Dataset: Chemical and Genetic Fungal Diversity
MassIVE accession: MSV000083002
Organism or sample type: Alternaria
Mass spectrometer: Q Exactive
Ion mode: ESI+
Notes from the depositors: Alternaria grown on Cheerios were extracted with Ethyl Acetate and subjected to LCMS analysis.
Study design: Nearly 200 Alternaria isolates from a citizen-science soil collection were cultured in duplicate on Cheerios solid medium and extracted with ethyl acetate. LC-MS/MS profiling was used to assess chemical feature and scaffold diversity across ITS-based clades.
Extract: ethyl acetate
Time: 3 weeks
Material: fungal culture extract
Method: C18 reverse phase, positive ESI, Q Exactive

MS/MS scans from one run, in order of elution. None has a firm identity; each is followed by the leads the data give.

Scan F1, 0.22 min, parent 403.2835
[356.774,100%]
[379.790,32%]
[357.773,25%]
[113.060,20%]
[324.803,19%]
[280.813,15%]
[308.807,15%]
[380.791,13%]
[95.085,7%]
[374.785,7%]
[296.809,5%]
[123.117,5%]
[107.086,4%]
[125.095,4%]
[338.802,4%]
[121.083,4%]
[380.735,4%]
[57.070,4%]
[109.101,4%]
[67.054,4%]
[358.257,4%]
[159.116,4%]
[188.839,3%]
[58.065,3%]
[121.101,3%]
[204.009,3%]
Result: The ion is C25H39O4+. This scan alone may not settle the call. Much of the strong signal is not assigned to this ion.

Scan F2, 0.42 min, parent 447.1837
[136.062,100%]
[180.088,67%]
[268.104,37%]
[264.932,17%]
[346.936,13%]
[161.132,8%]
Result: Low-mass fragments fit 161.132 C12H17+, 136.062 C5H6N5+. No confident formula. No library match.

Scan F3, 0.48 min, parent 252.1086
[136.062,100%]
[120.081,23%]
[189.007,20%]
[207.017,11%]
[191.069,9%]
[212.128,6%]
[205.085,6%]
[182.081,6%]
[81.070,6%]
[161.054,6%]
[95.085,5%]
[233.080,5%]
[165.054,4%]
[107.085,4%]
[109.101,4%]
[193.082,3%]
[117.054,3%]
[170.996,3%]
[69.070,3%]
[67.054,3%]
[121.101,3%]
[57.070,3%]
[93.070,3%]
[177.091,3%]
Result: Likely Deoxyadenosine, Nc1ncnc2c1ncn2C1CC(O)C(CO)O1 or a close isomer (C10H13N5O3, [M+H]+). Estimated probability 0.81.
Peak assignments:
81.070 C6H9+
95.085 C7H11+
120.081 C8H10N+
136.062 C5H6N5+
Structure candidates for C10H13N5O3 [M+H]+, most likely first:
Deoxyadenosine, Nc1ncnc2c1ncn2C1CC(O)C(CO)O1: 0.46
cordycepin, Nc1ncnc2c1ncn2C1OC(CO)CC1O: 0.03
Oxetanocin A, Nc1ncnc2c1ncn2C1OC(CO)C1CO: 0.03
not listed: 0.48

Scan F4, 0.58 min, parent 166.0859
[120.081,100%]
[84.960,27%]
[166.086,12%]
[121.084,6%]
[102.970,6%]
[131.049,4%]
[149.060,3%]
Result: Tentatively Phenylalanine, NC(Cc1ccccc1)C(=O)O (C9H11NO2, [M+H]+). Estimated probability 0.61.
Peak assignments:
120.081 C8H10N+
166.086 precursor
Structure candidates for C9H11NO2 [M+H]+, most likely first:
Phenylalanine, NC(Cc1ccccc1)C(=O)O: 0.61
not listed: 0.39

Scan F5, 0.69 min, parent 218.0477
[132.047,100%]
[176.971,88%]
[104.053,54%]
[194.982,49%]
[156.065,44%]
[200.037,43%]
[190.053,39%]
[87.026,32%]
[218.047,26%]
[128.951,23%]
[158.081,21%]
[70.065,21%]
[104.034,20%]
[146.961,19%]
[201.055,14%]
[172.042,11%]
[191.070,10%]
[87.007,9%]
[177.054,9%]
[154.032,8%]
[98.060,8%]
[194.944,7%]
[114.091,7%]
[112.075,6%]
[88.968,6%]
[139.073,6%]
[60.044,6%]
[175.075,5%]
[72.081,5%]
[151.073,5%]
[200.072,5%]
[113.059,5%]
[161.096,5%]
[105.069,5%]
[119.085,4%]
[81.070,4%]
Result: Tentative composition C8H12NO4S+. Estimated probability 0.78.
Peak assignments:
60.044 C2H6NO+
70.065 C4H8N+
72.081 C4H10N+
81.070 C6H9+
87.007 C3H3O3+
87.026 C4H7S+
88.968 C2HO2S+
98.060 C5H8NO+
104.034 C3H6NO3+
104.053 C4H10NS+
105.069 C8H9+
112.075 C6H10NO+
113.059 C6H9O2+
114.091 C6H12NO+
132.047 C5H10NOS+
146.961 C3HNO4S+•
154.032 C7H8NOS+
156.065 C7H10NO3+
158.081 C7H12NO3+
172.042 C7H10NO2S+
190.053 C7H12NO3S+
200.037 C8H10NO3S+
218.047 precursor

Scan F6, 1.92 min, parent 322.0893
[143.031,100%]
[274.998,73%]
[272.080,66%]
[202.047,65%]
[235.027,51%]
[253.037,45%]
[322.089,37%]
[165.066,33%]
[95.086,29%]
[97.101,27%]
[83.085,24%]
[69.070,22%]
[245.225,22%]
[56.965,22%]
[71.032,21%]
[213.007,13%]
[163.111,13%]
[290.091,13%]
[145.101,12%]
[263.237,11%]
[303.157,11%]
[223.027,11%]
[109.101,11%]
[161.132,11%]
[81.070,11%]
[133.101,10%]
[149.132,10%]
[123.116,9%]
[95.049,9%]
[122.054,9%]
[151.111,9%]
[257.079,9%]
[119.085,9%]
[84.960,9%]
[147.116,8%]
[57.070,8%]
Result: Ion C13H17NNaO7+, likely [M+Na]+ of C13H17NO7; structure open.

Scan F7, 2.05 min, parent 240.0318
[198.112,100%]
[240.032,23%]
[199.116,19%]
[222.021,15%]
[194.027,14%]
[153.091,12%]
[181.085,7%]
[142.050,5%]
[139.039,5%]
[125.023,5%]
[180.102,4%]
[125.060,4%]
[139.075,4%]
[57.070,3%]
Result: Precursor loses H2O to 222.021, CH2O2 to 194.027. Low-mass fragments fit 142.050 C6H8NO3+, 139.039 C7H7O3+. No confident formula. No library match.

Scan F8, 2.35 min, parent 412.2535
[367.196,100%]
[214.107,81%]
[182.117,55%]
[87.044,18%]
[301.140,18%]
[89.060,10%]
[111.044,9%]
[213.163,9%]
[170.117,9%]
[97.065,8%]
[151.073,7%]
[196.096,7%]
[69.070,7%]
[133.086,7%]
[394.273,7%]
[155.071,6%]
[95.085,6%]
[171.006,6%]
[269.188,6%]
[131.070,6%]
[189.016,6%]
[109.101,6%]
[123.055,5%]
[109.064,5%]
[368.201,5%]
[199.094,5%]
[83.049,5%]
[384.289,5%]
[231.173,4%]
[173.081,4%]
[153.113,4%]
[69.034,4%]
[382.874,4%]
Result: Precursor loses C2H7N to 367.196. Low-mass fragments fit 170.117 C9H16NO2+, 133.086 C6H13O3+, 131.070 C6H11O3+, 123.055 C6H7N2O+, 111.044 C6H7O2+, 109.101 C8H13+, 109.064 C7H9O+, 97.065 C6H9O+, 95.085 C7H11+, 89.060 C4H9O2+, 87.044 C4H7O2+, 69.070 C5H9+. Formula candidates: C18H38NO9+ (77% of fragment height). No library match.

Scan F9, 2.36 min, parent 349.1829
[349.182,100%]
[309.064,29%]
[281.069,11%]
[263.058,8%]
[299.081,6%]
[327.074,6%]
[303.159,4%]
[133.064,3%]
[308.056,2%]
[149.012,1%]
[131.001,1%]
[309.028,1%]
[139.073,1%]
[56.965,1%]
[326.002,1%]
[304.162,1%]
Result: Tentative composition C14H30NaO8+. Another ion of the same compound would help confirm this.

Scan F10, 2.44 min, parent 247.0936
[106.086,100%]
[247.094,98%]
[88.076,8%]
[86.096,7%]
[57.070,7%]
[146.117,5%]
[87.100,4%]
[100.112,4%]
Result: Tentative composition C12H16NaO4+. Much of the strong signal is not assigned to this ion.

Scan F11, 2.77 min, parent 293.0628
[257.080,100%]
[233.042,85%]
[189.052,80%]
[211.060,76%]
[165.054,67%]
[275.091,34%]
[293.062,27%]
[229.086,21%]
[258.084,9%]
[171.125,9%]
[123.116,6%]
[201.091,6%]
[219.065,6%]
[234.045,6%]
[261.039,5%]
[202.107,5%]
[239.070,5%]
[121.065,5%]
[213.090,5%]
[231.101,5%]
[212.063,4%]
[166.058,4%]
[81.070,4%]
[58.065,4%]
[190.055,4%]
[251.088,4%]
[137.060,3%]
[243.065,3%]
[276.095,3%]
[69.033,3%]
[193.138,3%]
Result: Tentative composition C12H14NaO7+. Estimated probability 0.63.
Peak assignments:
121.065 C8H9O+
165.054 C9H9O3+
189.052 C9H10NaO3+
211.060 C10H11O5+
219.065 C12H11O4+
233.042 C10H10NaO5+
293.062 precursor

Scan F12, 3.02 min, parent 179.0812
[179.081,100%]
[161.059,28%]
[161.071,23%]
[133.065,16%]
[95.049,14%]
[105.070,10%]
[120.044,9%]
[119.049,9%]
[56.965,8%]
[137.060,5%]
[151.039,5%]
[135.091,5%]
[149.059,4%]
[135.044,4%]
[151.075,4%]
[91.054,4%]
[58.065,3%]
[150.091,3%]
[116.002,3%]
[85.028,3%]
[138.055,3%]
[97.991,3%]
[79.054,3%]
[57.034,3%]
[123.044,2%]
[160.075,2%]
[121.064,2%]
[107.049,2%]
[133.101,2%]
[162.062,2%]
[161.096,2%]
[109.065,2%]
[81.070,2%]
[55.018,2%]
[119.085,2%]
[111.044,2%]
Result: The ion is C9H11N2O2+. Estimated probability 1.00.
Peak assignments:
55.018 C3H3O+
57.034 C3H5O+
58.065 C3H8N+
79.054 C6H7+
81.070 C6H9+
85.028 C4H5O2+
91.054 C7H7+
95.049 C6H7O+
105.070 C8H9+
107.049 C7H7O+
109.065 C7H9O+
111.044 C6H7O2+
119.049 C8H7O+
120.044 C7H6NO+
121.064 C8H9O+
123.044 C7H7O2+
135.044 C8H7O2+
135.091 C8H11N2+
137.060 C8H9O2+
138.055 C7H8NO2+
161.071 C9H9N2O+
179.081 precursor

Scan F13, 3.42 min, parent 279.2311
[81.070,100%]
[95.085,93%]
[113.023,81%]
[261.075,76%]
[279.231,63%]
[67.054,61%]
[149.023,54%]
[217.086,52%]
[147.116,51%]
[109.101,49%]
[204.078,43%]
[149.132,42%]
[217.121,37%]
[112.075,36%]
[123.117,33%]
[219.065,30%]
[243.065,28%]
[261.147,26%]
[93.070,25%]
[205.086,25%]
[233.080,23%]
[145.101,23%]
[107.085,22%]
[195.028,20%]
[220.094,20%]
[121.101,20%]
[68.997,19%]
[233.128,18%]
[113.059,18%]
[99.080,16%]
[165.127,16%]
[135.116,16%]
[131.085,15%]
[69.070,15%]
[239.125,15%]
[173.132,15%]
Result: Low-mass fragments fit 165.127 C11H17O+, 149.132 C11H17+, 147.116 C11H15+, 135.116 C10H15+, 123.117 C9H15+, 113.059 C6H9O2+, 109.101 C8H13+, 107.085 C8H11+, 99.080 C6H11O+, 95.085 C7H11+, 93.070 C7H9+, 81.070 C6H9+, 69.070 C5H9+, 67.054 C5H7+. No confident formula. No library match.

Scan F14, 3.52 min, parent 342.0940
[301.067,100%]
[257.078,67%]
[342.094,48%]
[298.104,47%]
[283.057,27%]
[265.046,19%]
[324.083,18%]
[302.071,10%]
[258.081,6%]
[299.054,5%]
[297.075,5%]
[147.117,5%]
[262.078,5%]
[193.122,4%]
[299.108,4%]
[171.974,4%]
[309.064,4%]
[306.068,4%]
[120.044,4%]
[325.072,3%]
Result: Tentative composition C16H17NNaO6+. Another ion of the same compound would help confirm this. Estimated probability 0.85.
Peak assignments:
147.117 C11H15+
257.078 C13H14NaO4+
265.046 C14H10NaO4+
283.057 C14H12NaO5+
298.104 C15H17NNaO4+
301.067 C14H14NaO6+
324.083 C16H15NNaO5+
342.094 precursor

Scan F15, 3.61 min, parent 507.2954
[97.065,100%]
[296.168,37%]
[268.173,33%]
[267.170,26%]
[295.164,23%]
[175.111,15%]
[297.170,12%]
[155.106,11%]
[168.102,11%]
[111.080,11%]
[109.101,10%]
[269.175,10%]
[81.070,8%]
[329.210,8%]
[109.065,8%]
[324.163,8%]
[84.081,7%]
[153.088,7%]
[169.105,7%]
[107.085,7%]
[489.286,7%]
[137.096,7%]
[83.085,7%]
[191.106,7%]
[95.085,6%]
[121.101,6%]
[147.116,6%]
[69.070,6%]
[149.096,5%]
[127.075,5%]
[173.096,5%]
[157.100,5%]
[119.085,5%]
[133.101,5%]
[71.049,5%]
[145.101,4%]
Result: Tentative composition C28H43O8+. This scan alone may not settle the call.

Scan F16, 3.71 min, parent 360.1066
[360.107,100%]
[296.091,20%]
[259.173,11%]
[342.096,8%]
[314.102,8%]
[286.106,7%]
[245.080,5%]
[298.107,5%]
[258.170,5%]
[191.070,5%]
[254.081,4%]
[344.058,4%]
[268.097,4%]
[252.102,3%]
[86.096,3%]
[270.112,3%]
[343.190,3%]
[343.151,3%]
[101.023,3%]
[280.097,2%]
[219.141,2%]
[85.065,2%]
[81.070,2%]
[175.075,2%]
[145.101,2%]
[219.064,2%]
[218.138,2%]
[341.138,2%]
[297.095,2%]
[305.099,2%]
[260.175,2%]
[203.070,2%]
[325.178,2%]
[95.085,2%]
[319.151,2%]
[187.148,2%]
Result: Ion C18H18NO7+, likely [M+H]+ of C18H17NO7; structure open. Estimated probability 0.90.
Peak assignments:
81.070 C6H9+
85.065 C5H9O+
95.085 C7H11+
101.023 C4H5O3+
145.101 C11H13+
175.075 C11H11O2+
191.070 C11H11O3+
203.070 C12H11O3+
219.064 C12H11O4+
245.080 C14H13O4+
252.102 C16H14NO2+
254.081 C15H12NO3+
268.097 C16H14NO3+
270.112 C16H16NO3+
280.097 C17H14NO3+
286.106 C16H16NO4+
296.091 C17H14NO4+
298.107 C17H16NO4+
314.102 C17H16NO5+
342.096 C18H16NO6+
360.107 precursor
